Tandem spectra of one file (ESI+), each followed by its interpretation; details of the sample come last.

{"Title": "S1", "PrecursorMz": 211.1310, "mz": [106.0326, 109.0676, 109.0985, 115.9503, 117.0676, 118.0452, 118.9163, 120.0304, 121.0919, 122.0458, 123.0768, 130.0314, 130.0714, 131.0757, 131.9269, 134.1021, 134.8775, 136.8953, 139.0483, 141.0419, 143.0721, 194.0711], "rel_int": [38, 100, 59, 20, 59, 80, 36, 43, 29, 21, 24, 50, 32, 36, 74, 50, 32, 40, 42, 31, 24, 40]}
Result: Unassigned. Elutes at 52 s.

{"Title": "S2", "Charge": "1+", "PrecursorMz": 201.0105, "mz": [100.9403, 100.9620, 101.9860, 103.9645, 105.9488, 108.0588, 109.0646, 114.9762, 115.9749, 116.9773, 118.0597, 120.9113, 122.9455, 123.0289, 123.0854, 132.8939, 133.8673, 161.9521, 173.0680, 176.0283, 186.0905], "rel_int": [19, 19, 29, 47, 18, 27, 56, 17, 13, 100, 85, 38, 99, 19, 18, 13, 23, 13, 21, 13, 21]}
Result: Likely inorganic or metal-containing ion. Elutes at 59 s.

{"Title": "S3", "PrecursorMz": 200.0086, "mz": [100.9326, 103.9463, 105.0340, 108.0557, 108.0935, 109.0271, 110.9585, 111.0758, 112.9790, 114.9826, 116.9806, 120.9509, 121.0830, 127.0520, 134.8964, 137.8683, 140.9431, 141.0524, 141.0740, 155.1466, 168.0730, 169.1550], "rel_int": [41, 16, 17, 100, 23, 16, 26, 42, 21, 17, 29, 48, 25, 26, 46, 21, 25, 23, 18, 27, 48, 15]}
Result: Not annotated. Elutes at 62 s.

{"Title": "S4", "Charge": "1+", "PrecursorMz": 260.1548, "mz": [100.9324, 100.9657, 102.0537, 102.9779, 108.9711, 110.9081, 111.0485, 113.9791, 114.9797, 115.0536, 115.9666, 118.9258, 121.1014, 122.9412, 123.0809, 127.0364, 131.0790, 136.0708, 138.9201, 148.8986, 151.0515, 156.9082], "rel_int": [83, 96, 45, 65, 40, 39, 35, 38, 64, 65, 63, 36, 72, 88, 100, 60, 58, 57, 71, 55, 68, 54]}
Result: Not annotated. Elutes at 65 s.

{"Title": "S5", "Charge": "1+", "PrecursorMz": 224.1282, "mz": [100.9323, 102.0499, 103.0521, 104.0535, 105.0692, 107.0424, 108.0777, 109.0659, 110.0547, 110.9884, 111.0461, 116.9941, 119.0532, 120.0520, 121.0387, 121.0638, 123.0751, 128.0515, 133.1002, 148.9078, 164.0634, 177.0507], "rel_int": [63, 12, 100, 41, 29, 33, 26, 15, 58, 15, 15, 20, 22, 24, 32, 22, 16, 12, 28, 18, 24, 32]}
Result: Tentative composition C12H18NO3+. This scan alone may not settle the call. Some main peaks are unassigned, so the spectrum may be mixed. Elutes at 68 s.

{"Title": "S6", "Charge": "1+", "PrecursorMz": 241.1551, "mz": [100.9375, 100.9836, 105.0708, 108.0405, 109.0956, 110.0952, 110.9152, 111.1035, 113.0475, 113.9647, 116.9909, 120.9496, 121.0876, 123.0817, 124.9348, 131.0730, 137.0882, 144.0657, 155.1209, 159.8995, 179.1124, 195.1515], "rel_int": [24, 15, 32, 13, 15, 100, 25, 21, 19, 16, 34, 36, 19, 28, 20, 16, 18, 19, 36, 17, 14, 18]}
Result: Tentative composition C12H21N2O3+. Some main peaks are unassigned, so the spectrum may be mixed. Elutes at 69 s.

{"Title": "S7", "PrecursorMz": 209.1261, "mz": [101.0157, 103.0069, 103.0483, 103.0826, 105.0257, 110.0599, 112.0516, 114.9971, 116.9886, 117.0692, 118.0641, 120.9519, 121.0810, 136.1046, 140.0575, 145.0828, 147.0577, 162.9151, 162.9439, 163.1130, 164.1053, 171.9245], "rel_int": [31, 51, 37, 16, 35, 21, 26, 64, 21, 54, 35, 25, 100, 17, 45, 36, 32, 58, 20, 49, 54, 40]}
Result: Neutral losses: CH3NO to 164.1053. Elutes at 75 s.

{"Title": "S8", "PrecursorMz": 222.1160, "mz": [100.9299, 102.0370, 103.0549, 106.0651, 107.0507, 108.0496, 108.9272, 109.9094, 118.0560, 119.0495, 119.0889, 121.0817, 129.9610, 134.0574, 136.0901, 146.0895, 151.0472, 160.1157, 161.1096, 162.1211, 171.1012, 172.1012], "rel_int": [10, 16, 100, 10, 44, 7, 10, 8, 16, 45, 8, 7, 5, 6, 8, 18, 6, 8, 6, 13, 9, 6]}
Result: Unassigned. Elutes at 76 s.

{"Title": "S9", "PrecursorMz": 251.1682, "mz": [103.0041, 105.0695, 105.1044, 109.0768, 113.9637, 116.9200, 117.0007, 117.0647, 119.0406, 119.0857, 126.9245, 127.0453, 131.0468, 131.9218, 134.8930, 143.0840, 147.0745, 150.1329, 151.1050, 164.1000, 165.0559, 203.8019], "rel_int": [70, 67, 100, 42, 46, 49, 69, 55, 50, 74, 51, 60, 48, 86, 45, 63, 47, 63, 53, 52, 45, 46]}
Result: Unassigned. Elutes at 77 s.

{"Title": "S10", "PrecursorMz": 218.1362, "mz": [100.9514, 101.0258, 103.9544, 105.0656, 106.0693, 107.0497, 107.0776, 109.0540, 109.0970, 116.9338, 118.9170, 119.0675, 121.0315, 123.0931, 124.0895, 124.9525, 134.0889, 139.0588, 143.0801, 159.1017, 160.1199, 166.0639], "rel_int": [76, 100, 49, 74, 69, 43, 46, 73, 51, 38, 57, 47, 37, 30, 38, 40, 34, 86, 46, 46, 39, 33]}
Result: Not annotated. Elutes at 78 s.

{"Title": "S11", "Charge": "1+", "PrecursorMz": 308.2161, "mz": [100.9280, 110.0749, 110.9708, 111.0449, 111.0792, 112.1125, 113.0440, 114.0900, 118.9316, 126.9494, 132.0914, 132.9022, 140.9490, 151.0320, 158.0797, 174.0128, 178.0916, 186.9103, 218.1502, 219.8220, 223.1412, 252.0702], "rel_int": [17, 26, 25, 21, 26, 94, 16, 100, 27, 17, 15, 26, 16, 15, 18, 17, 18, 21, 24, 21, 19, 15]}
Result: By mass alone: 112.1125 C7H14N+. Elutes at 80 s.

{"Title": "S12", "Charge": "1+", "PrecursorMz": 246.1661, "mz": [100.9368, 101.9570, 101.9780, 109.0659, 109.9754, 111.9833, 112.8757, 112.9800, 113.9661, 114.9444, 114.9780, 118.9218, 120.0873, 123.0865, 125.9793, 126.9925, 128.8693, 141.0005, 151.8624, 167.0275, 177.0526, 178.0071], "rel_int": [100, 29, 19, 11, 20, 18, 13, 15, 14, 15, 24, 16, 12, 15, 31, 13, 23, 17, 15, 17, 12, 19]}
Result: Not annotated. Elutes at 84 s.

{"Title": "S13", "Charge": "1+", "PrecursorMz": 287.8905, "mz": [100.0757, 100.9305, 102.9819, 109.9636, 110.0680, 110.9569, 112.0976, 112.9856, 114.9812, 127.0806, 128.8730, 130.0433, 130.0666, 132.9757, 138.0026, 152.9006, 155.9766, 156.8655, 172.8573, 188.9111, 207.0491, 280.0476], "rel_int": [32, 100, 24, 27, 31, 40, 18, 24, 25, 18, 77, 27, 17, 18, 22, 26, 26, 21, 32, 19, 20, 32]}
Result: Likely inorganic or metal-containing ion. Elutes at 87 s.

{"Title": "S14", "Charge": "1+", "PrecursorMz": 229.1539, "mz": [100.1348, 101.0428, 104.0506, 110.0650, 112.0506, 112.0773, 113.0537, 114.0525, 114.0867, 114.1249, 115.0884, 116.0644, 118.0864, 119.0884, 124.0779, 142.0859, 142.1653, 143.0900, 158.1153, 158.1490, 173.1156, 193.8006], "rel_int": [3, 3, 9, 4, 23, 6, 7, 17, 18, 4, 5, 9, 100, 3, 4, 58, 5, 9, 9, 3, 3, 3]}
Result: By mass alone: 142.0859 C7H12NO2+, 118.0864 C5H12NO2+. Elutes at 109 s.

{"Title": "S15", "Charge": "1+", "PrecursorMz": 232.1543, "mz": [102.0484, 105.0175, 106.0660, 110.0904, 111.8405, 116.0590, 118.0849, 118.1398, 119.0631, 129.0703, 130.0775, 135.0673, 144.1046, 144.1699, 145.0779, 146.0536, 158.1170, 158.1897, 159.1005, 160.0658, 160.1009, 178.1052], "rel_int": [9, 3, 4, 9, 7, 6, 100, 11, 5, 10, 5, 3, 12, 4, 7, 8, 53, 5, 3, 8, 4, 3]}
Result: The ion is C11H22NO4+. This scan alone may not settle the call. Elutes at 115 s.

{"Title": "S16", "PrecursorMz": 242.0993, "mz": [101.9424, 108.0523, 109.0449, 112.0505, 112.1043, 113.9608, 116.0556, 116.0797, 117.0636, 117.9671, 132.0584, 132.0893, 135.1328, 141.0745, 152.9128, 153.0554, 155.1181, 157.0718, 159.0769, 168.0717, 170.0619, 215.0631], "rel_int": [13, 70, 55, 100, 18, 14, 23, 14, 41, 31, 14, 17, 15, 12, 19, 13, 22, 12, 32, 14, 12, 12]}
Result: By mass alone: 112.0505 C4H6N3O+. Elutes at 116 s.

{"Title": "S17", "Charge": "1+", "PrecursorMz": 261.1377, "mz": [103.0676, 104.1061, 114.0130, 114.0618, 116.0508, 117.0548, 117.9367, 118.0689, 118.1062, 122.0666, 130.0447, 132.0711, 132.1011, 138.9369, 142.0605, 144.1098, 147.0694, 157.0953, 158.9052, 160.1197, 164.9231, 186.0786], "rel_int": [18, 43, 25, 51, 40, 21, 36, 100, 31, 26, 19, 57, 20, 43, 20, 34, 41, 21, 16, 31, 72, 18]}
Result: No confident match or formula. Elutes at 119 s.

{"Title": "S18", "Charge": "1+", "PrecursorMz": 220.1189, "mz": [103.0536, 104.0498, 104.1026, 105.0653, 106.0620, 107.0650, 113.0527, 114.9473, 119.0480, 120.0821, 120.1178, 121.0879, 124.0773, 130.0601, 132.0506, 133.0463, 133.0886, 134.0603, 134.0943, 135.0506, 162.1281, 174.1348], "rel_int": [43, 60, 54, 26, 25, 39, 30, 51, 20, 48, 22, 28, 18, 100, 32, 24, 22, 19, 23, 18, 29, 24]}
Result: Tentative composition C9H18NO5+. This scan alone may not settle the call. Some main peaks are unassigned, so the spectrum may be mixed. Elutes at 120 s.

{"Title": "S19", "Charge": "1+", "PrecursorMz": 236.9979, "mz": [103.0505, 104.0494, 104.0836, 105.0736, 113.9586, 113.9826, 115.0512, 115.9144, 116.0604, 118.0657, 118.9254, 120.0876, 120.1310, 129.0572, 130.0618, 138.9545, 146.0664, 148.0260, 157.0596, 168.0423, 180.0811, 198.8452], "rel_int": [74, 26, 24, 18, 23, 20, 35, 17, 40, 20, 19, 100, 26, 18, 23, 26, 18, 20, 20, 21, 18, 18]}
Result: Not annotated. Elutes at 122 s.

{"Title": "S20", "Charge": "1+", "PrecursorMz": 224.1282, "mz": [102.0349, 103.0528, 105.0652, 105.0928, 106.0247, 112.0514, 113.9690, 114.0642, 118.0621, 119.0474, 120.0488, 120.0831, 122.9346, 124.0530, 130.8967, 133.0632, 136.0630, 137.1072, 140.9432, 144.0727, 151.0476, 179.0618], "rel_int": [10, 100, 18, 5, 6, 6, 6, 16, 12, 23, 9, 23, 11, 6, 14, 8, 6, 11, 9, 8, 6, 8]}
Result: The ion is C12H18NO3+. This scan alone may not settle the call. Elutes at 126 s.

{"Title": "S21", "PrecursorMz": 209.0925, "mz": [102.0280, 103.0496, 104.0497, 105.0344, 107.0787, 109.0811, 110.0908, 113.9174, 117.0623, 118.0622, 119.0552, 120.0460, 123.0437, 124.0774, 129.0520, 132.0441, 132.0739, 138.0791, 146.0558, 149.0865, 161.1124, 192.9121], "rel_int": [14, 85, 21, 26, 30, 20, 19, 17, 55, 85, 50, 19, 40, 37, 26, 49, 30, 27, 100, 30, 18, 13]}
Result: Tentative composition C10H13N2O3+. Some main peaks are unassigned, so the spectrum may be mixed. Elutes at 129 s.

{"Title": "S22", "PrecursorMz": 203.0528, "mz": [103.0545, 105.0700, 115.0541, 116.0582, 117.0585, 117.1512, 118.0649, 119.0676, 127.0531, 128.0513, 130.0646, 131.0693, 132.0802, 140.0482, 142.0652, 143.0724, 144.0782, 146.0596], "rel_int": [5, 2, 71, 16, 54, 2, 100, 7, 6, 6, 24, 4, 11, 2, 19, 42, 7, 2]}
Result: By mass alone: 142.0652 C10H8N+, 115.0541 C9H7+, 103.0545 C8H7+. Elutes at 131 s.

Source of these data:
Listed for the study as a whole: rat, mouse
Instrument: 6530 QTOF/MS
Preparation in this study: Plasma samples from orally dosed animals analysed by LC-MS/MS on an Agilent 6530 QTOF.
Time: 1 h
Material: plasma
Project: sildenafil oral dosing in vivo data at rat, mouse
